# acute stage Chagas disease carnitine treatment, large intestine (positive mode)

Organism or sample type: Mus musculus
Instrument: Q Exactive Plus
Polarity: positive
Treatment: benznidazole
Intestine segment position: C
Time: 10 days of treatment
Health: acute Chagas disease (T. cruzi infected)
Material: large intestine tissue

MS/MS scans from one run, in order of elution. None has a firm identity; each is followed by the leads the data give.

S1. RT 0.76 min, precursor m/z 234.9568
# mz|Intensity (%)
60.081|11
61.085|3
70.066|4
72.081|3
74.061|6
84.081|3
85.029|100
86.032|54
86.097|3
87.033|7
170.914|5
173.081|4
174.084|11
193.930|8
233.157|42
Likely inorganic or metal-containing ion. A better scan would help confirm this. Confidence 0.78.

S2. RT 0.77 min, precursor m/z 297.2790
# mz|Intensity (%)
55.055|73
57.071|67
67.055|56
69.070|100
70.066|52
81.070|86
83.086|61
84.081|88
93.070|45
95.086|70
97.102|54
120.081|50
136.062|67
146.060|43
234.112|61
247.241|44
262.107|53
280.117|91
Fragments with one fitting formula: 97.102 C7H13+, 95.086 C7H11+, 93.070 C7H9+, 84.081 C5H10N+, 83.086 C6H11+, 81.070 C6H9+, 70.066 C4H8N+, 69.070 C5H9+, 67.055 C5H7+, 57.071 C4H9+, 55.055 C4H7+. Possible markers: 84.081 (lysine or pipecolate immonium), 70.066 (proline immonium). Formula: undetermined. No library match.

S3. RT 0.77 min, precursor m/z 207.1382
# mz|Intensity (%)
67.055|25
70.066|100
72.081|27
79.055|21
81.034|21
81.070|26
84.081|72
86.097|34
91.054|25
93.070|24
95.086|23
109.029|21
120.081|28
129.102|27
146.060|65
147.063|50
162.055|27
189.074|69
Fragments with one fitting formula: 95.086 C7H11+, 93.070 C7H9+, 91.054 C7H7+, 86.097 C5H12N+, 84.081 C5H10N+, 81.070 C6H9+, 81.034 C5H5O+, 79.055 C6H7+, 72.081 C4H10N+, 70.066 C4H8N+, 67.055 C5H7+. Possible markers: 91.054 (benzyl or tropylium), 86.097 (leucine or isoleucine immonium), 84.081 (lysine or pipecolate immonium). Formula: undetermined. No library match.

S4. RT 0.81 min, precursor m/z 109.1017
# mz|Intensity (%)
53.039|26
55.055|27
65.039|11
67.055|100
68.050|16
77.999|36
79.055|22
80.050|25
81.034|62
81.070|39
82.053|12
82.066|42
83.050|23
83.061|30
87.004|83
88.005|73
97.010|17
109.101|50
The ion is C8H13+. May be an in-source fragment. Some main peaks are unassigned, so the spectrum may be mixed.

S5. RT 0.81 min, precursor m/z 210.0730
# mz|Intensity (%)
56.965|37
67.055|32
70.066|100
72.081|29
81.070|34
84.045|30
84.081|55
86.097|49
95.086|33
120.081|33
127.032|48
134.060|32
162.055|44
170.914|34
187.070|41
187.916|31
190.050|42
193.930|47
Fragments with one fitting formula: 86.097 C5H12N+, 84.081 C5H10N+, 84.045 C4H6NO+, 81.070 C6H9+, 72.081 C4H10N+, 70.066 C4H8N+, 67.055 C5H7+. Possible markers: 86.097 (leucine or isoleucine immonium), 84.081 (lysine or pipecolate immonium), 84.045 (glutamate or glutamine fragment). Formula: undetermined. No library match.

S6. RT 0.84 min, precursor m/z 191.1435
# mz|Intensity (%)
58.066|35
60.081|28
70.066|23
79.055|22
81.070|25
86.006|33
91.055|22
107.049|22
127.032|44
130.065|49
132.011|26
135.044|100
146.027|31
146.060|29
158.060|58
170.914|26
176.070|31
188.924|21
Fragments with one fitting formula: 107.049 C7H7O+, 91.055 C7H7+, 81.070 C6H9+, 79.055 C6H7+. Possible markers: 91.055 (benzyl or tropylium). Formula: undetermined. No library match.

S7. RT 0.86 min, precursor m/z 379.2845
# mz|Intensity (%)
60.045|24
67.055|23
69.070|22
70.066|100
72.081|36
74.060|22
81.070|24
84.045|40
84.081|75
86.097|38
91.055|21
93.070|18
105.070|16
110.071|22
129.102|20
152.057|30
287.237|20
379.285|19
Fragments with one fitting formula: 129.102 C6H13N2O+, 110.071 C5H8N3+, 105.070 C8H9+, 93.070 C7H9+, 91.055 C7H7+, 86.097 C5H12N+, 84.081 C5H10N+, 84.045 C4H6NO+, 81.070 C6H9+, 74.060 C3H8NO+, 72.081 C4H10N+, 70.066 C4H8N+, 69.070 C5H9+, 67.055 C5H7+, 60.045 C2H6NO+. Possible markers: 110.071 (histidine immonium), 91.055 (benzyl or tropylium), 86.097 (leucine or isoleucine immonium). Formula: undetermined. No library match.

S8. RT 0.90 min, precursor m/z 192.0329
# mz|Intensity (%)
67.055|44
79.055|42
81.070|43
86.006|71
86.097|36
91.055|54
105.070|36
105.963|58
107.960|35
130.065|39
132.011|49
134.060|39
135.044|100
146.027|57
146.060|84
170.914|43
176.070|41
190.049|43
Tentative composition C6H10NO4S+. Some main peaks are unassigned, so the spectrum may be mixed.

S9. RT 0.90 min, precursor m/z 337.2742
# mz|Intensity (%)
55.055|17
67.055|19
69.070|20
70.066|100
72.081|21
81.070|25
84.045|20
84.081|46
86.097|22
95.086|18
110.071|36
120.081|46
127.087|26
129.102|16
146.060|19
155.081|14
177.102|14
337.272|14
Fragments with one fitting formula: 120.081 C8H10N+, 110.071 C5H8N3+, 95.086 C7H11+, 86.097 C5H12N+, 84.081 C5H10N+, 84.045 C4H6NO+, 81.070 C6H9+, 72.081 C4H10N+, 70.066 C4H8N+, 69.070 C5H9+, 67.055 C5H7+, 55.055 C4H7+. Possible markers: 120.081 (phenylalanine immonium), 110.071 (histidine immonium), 86.097 (leucine or isoleucine immonium). Formula: undetermined. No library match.

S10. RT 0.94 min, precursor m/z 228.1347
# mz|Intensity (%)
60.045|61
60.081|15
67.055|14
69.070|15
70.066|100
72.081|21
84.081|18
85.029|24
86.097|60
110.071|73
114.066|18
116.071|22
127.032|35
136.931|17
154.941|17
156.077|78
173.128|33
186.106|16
Tentative composition C10H18N3O3+. Another ion of the same compound would help confirm this. Confidence 0.90.
Fragment ions: 60.045 = C2H6NO+ (C8H12N2O2 lost); 60.081 = C3H10N+ (C7H8N2O3 lost); 67.055 = C5H7+ (C5H11N3O3 lost); 69.070 = C5H9+ (C5H9N3O3 lost); 70.066 = C4H8N+ (C6H10N2O3 lost); 72.081 = C4H10N+ (C6H8N2O3 lost); 84.081 = C5H10N+ (C5H8N2O3 lost); 85.029 = C4H5O2+ (C6H13N3O lost); 86.097 = C5H12N+ (C5H6N2O3 lost); 110.071 = C5H8N3+ (C5H10O3 lost); 114.066 = C4H8N3O+ (C6H10O2 lost); 116.071 = C5H10NO2+ (C5H8N2O lost); 156.077 = C6H10N3O2+ (C4H8O lost); 173.128 = C8H17N2O2+ (C2HNO lost)

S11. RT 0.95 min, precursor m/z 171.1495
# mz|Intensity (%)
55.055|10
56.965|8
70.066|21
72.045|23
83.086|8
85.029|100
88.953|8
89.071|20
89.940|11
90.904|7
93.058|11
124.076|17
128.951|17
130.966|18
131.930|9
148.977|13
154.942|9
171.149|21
Tentative composition C9H19N2O+. A better scan would help confirm this. Some main peaks are unassigned, so the spectrum may be mixed.

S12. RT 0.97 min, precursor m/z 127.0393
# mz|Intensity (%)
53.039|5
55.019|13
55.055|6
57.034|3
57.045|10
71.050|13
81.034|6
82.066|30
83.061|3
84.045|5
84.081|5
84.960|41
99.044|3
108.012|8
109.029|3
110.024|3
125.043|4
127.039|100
Losses from the precursor: CH2O2 to 81.034, C2H2O3 to 53.039. Fragments with one fitting formula: 109.029 C6H5O2+, 99.044 C5H7O2+, 81.034 C5H5O+, 71.050 C4H7O+, 57.045 C2H5N2+, 57.034 C3H5O+, 55.055 C4H7+, 55.019 C3H3O+, 53.039 C4H5+. Formula: undetermined. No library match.

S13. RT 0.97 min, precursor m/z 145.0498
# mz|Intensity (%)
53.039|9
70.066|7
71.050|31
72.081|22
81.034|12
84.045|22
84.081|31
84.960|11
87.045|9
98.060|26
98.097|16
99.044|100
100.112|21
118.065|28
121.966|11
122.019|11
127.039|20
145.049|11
Losses from the precursor: H2O to 127.039, CH2O2 to 99.044, CH2O2 + H2O to 81.034, C2H2O3 to 71.050. Fragments with one fitting formula: 99.044 C5H7O2+, 87.045 C4H7O2+, 84.045 C4H6NO+, 81.034 C5H5O+, 71.050 C4H7O+, 53.039 C4H5+. Possible markers: 84.045 (glutamate or glutamine fragment). Formula: undetermined. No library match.

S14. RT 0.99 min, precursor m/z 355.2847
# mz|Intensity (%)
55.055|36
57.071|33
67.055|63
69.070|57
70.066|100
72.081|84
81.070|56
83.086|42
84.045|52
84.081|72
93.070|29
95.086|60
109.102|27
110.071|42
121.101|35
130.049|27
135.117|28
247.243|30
Fragments with one fitting formula: 135.117 C10H15+, 130.049 C5H8NO3+, 121.101 C9H13+, 110.071 C5H8N3+, 109.102 C8H13+, 95.086 C7H11+, 93.070 C7H9+, 84.081 C5H10N+, 84.045 C4H6NO+, 83.086 C6H11+, 81.070 C6H9+, 72.081 C4H10N+, 70.066 C4H8N+, 69.070 C5H9+, 67.055 C5H7+, 57.071 C4H9+, 55.055 C4H7+. Possible markers: 110.071 (histidine immonium), 84.081 (lysine or pipecolate immonium), 84.045 (glutamate or glutamine fragment). Formula: undetermined. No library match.

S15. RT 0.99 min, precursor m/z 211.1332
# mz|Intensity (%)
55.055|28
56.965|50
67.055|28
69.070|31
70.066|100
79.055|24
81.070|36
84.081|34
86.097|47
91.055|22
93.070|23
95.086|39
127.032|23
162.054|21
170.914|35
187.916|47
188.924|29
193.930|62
Fragments with one fitting formula: 95.086 C7H11+, 93.070 C7H9+, 91.055 C7H7+, 86.097 C5H12N+, 81.070 C6H9+, 79.055 C6H7+, 69.070 C5H9+, 67.055 C5H7+, 55.055 C4H7+. Possible markers: 91.055 (benzyl or tropylium), 86.097 (leucine or isoleucine immonium). Formula: undetermined. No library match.
